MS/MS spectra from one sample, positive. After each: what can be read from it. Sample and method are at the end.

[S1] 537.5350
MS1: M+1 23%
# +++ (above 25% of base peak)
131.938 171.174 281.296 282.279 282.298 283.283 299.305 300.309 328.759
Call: Composition C34H69N2O2+; not identified further. This scan alone may not settle the call. Some main peaks are unassigned, so the spectrum may be mixed. Elutes at 17.1 min. Collision energy 21.

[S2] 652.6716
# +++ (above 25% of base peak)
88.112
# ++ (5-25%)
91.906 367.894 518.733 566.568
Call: Reads as inorganic or metal-containing ion. Elutes at 17.1 min. Collision energy 21.

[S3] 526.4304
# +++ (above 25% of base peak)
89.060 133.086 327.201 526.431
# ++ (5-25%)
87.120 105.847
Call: Likely formula C27H56O8 ([M+NH4]+, ion C27H60NO8+). Class: Organooxygen compounds. This scan alone may not settle the call. Elutes at 17.1 min. Collision energy 21.
Candidates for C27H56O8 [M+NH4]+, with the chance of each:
CCCCCCCCCCCCCOCCOCCOCCOCCOCCOCCOCCO, p=0.27
CC(C)CCCCCCCCCCOCCOCCOCCOCCOCCOCCOCCO, p=0.06
CCCCCCCCCCCC(C)OCCOCCOCCOCCOCCOCCOCCO (in silico), p=0.04
something else, p=0.63
Peaks:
327.201 C14H31O8+ (C13H29N lost)
526.431 C27H60NO8+ precursor

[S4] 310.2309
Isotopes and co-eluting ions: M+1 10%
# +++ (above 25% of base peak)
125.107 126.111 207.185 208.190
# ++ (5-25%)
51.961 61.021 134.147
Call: Tentative composition C17H32N3S+. This scan alone may not settle the call. Some main peaks are unassigned, so the spectrum may be mixed. Elutes at 17.0 min. Collision energy 21.

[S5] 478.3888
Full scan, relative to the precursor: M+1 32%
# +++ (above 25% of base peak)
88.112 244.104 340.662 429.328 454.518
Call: Tentative composition C29H52NO4+. Some main peaks are unassigned, so the spectrum may be mixed. Elutes at 17.1 min. Collision energy 21.

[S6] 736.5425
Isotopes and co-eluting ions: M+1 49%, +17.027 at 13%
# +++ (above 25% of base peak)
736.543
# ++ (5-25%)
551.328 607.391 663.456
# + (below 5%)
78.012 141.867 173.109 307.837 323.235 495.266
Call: Tentative composition C51H71NNaO+. This scan alone may not settle the call. Elutes at 17.0 min. Collision energy 21.
Peaks:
323.235 C21H32NaO+
495.266 C35H36NaO+
551.328 C39H44NaO+ (C12H27N lost)
607.391 C43H52NaO+ (C8H19N lost)
736.543 C51H71NNaO+ precursor

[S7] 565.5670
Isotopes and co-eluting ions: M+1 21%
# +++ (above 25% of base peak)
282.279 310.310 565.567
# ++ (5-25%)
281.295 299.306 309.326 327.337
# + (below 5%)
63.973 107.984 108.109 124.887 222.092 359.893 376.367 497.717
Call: Likely N-[2-(hexadecanoylamino)ethyl]octadecanamide, CCCCCCCCCCCCCCCCCC(=O)NCCNC(=O)CCCCCCCCCCCCCCC or a close isomer (C36H72N2O2, [M+H]+). Elutes at 17.0 min. Collision energy 21.
Candidates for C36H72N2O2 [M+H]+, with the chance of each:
N-[2-(hexadecanoylamino)ethyl]octadecanamide, CCCCCCCCCCCCCCCCCC(=O)NCCNC(=O)CCCCCCCCCCCCCCC, p=0.72
something else, p=0.28
Peaks:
281.295 C18H37N2+
282.279 C18H36NO+
299.306 C18H39N2O+
309.326 C20H41N2+
310.310 C20H40NO+
327.337 C20H43N2O+
565.567 C36H73N2O2+ precursor

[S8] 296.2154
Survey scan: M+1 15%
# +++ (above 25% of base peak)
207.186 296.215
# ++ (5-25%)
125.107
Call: Formula candidates: C16H30N3S+ 0.84. If right, neutral C16H29N3S, [M+H]+. Under C16H30N3S+: fragments: 207.186 C13H23N2+, 125.107 C7H13N2+. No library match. Elutes at 17.0 min. Collision energy 21.

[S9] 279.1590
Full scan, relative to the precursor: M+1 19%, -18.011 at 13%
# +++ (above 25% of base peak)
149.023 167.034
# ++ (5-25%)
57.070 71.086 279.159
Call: [M+H]+ of C16H22O4; best candidate, uncertain: MEHP, CCCCC(CC)COC(=O)c1ccccc1C(=O)O. Class: Benzene and substituted derivatives. Elutes at 17.0 min. Collision energy 21.
Candidates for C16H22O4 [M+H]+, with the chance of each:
MEHP, CCCCC(CC)COC(=O)c1ccccc1C(=O)O, p=0.67
Octyl hydrogen phthalate, CCCCCCCCOC(=O)c1ccccc1C(=O)O, p=0.04
something else, p=0.29
Peaks:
57.070 C4H9+
71.086 C5H11+
149.023 C8H5O3+ (C8H18O lost)
167.034 C8H7O4+ (C8H16 lost)
279.159 C16H23O4+ precursor

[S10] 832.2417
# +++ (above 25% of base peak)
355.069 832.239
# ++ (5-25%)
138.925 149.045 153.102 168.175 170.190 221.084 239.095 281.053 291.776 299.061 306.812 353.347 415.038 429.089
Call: No formula scored well. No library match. Elutes at 17.1 min. Collision energy 21.

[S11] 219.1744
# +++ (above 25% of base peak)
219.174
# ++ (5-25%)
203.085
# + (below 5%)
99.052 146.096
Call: Tentative composition C15H23O+. This scan alone may not settle the call. Elutes at 17.1 min. Collision energy 21.

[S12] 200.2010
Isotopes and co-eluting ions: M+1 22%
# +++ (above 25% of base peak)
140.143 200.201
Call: Likely formula C12H25NO ([M+H]+, ion C12H26NO+). Elutes at 17.0 min. Collision energy 21.
Peaks:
140.143 C9H18N+ (C3H8O lost)
200.201 C12H26NO+ precursor

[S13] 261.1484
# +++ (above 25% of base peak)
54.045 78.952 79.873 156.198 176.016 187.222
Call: Tentative composition C16H21O3+. This scan alone may not settle the call. Elutes at 17.1 min. Collision energy 21.

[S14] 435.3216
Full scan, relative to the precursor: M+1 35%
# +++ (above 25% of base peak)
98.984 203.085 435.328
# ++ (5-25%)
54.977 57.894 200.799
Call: Formula candidates: C25H43N2O4+ 0.27. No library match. Elutes at 17.1 min. Collision energy 21.

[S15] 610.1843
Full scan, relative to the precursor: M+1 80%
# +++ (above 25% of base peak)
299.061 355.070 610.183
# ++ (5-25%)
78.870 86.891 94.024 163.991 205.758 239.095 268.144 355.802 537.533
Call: Reads as siloxane background ion. This scan alone may not settle the call. Elutes at 17.1 min. Collision energy 21.

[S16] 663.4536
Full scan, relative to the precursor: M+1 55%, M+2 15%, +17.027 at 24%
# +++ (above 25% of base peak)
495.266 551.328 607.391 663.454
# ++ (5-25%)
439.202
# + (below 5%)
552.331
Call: [M+H]+ of C42H63O4P, probably Tris(2,4-di-tert-butylphenyl)phosphate, CC(C)(C)c1ccc(OP(=O)(Oc2ccc(C(C)(C)C)cc2C(C)(C)C)Oc2ccc(C(C)(C)C)cc2C(C)(C)C)c(C(C)(C)C)c1. Class: Organic phosphoric acids and derivatives. Elutes at 17.0 min. Collision energy 21.
Candidates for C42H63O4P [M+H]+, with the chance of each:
Tris(2,4-di-tert-butylphenyl)phosphate, CC(C)(C)c1ccc(OP(=O)(Oc2ccc(C(C)(C)C)cc2C(C)(C)C)Oc2ccc(C(C)(C)C)cc2C(C)(C)C)c(C(C)(C)C)c1, p=0.81
something else, p=0.19
Peaks:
439.202 C26H32O4P+
495.266 C30H40O4P+ (C12H24 lost)
551.328 C34H48O4P+ (C8H16 lost)
607.391 C38H56O4P+ (C4H8 lost)
663.454 C42H64O4P+ precursor

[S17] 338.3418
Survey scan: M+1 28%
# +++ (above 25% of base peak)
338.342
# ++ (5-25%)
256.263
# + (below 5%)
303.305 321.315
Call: Likely formula C22H43NO ([M+H]+, ion C22H44NO+). Elutes at 17.0 min. Collision energy 21.
Peaks:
256.263 C16H34NO+ (C6H10 lost)
303.305 C22H39+ (H2O + NH3 lost)
321.315 C22H41O+ (NH3 lost)
338.342 C22H44NO+ precursor

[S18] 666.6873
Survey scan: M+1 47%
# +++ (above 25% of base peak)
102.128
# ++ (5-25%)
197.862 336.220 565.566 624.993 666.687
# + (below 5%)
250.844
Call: Formula candidates: C42H88N3O2+ 0.35. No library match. Elutes at 17.0 min. Collision energy 21.

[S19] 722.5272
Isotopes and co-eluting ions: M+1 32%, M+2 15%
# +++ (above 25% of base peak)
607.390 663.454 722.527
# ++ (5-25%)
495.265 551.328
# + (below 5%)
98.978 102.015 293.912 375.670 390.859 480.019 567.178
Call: Precursor loses C3H9N to 663.454. Formula candidates: C45H73NO4P+ 0.20. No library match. Elutes at 17.0 min. Collision energy 21.

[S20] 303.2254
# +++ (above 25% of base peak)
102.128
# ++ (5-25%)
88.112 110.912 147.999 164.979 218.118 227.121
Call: No formula scored well. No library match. Elutes at 17.1 min. Collision energy 21.

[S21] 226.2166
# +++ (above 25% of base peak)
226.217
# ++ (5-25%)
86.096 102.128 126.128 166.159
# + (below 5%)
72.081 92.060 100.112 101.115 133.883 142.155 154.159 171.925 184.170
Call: Tentative composition C14H28NO+. The spectrum may be mixed. Elutes at 17.1 min. Collision energy 21.
Peaks:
72.081 C4H10N+ (C10H18O lost)
86.096 C5H12N+ (C9H16O lost)
100.112 C6H14N+ (C8H14O lost)
102.128 C6H16N+ (C8H12O lost)
126.128 C8H16N+ (C6H12O lost)
154.159 C10H20N+ (C4H8O lost)
166.159 C11H20N+ (C3H8O lost)
184.170 C11H22NO+ (C3H6 lost)
226.217 C14H28NO+ precursor

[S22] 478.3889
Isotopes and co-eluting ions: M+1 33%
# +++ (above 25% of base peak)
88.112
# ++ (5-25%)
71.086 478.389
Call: Tentative composition C29H52NO4+. Elutes at 17.0 min. Collision energy 21.
Peaks:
71.086 C5H11+
88.112 C5H14N+
478.389 C29H52NO4+ precursor

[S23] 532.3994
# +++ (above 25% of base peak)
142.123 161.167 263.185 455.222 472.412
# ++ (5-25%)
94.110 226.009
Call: Formula candidates: C32H54NO5+ 0.16. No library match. The spectrum may be mixed. Elutes at 17.0 min. Collision energy 21.

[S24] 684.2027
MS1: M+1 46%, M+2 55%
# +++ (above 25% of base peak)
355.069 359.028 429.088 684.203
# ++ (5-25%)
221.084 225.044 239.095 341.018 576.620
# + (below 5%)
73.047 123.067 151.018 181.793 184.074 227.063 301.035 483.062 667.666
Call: Reads as siloxane background ion. Elutes at 17.0 min. Collision energy 21.

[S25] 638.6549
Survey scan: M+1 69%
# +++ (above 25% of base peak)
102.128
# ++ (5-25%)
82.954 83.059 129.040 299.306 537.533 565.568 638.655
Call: Formula candidates: C40H84N3O2+ 0.12. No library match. Elutes at 17.1 min. Collision energy 21.

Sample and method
Species: Homo sapiens; human cytomegalovirus
MS platform: Thermo Orbitrap Exploris 240
Time: 72 hours post infection
Strain: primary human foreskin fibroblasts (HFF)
Material: cultured primary fibroblast cells
Dose: 100 ug/mL
Treatment: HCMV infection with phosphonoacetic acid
Method: positive mode, reversed phase C18
Dataset: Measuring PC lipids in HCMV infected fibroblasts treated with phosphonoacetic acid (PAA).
